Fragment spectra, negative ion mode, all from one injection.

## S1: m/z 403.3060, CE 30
strong (>30%): 59.0138 [C2H3O2-]
medium (5-30%): 97.0663 [C6H9O-] 125.8378 174.9680 210.0114 333.3264 367.7521
Identity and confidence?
Tentative composition C22H43O6-. The spectrum may be mixed. Retention 324 s.

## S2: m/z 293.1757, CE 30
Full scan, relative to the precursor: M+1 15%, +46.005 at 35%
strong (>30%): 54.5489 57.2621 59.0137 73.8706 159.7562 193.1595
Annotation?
The ion is C17H25O4-. A better scan would help confirm this. Retention 326 s.

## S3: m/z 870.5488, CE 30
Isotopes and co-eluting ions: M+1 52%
strong (>30%): 224.0709 [C14H10NO2-] 255.2338 [C16H31O2-] 281.2498 295.2639 [C19H35O2-]
medium (5-30%): 192.9177 726.3710
Which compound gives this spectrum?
Tentative composition C46H81NO12P-. A better scan would help confirm this. Retention 324 s.

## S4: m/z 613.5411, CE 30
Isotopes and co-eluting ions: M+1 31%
strong (>30%): 255.2328 [C16H31O2-]
medium (5-30%): 237.7766 272.4354
Annotation?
Tentative composition C37H73O6-. Retention 324 s.

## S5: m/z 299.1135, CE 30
strong (>30%): 57.0348 [C3H5O-] 59.0139 [C2H3O2-] 72.9194 87.0087 [C3H3O3-] 202.8764 217.0042
medium (5-30%): 53.8962 125.0604 [C7H9O2-]
What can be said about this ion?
Tentative composition C14H19O7-. The spectrum may be mixed. Retention 324 s.

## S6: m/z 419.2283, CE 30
strong (>30%): 59.0138 [C2H3O2-]
medium (5-30%): 60.0174 61.0178
weak (<5%): 113.0616 [C6H9O2-] 179.9306
Identity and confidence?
The ion is C20H35O9-. A better scan would help confirm this. The spectrum may be mixed. Retention 324 s.

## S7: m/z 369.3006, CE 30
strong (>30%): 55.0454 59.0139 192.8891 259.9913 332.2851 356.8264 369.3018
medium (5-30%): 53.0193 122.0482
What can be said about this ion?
Tentative composition C22H41O4-. Much of the strong signal is not assigned to this ion. The spectrum may be mixed. Retention 325 s.

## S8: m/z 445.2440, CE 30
strong (>30%): 59.0138 [C2H3O2-]
medium (5-30%): 57.0346 [C3H5O-] 60.0664 87.0087 [C3H3O3-] 113.0617 [C6H9O2-] 116.9199
What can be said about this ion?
Tentative composition C22H37O9-. The spectrum may be mixed. Retention 324 s.

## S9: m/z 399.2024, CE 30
strong (>30%): 59.0139 [C2H3O2-] 87.0090 [C3H3O3-] 100.0651 268.1878 375.9720
What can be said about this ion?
Tentative composition C20H31O8-. The spectrum may be mixed. Retention 323 s.

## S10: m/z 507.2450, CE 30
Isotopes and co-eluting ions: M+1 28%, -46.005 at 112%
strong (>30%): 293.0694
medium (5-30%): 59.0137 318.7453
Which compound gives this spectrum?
Tentative composition C23H39O12-. This ion alone may not settle the call. Much of the strong signal is not assigned to this ion. Retention 326 s.

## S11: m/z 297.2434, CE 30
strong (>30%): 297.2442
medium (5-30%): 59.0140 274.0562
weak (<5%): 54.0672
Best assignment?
The ion is C18H33O3-. The spectrum may be mixed. Retention 323 s.

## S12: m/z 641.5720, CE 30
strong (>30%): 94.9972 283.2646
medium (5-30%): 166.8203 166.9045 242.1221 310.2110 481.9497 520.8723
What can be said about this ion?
Tentative composition C39H77O6-. The spectrum may be mixed. Retention 326 s.

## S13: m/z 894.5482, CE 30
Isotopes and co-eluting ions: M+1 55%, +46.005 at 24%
strong (>30%): 279.2328 [C18H31O2-]
medium (5-30%): 168.0422 [C4H11NO4P-] 279.2694 [C19H35O-] 280.2375 297.1861 [C20H25O2-] 327.9990 421.7039
Annotation?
Likely formula C47H80NO10P ([M+HCOO]-, ion C48H81NO12P-). Retention 323 s.

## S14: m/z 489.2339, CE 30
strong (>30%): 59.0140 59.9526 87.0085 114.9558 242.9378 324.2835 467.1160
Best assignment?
Tentative composition C23H37O11-. A better scan would help confirm this. Much of the strong signal is not assigned to this ion. The spectrum may be mixed. Retention 323 s.

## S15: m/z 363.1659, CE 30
strong (>30%): 59.0139 [C2H3O2-]
medium (5-30%): 57.0345 [C3H5O-] 87.0252 113.0606 [C6H9O2-]
Best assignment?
Tentative composition C16H27O9-. The spectrum may be mixed. Retention 323 s.

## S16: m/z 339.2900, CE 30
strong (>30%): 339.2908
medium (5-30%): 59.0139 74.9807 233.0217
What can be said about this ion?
Tentative composition C21H39O3-. A better scan would help confirm this. The spectrum may be mixed. Retention 324 s.

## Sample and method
Organism: Caenorhabditis elegans
Acquired on: Thermo Orbitrap ID-X Tribrid
Material: whole worms (day 1 adults)
Method: negative mode lipidomics, C18
Genotype: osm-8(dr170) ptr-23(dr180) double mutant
Medium: NGM plates with OP50, 51 mM NaCl
Time: day 1 adult
Sample: sample source: C.Elegans tissue
Title: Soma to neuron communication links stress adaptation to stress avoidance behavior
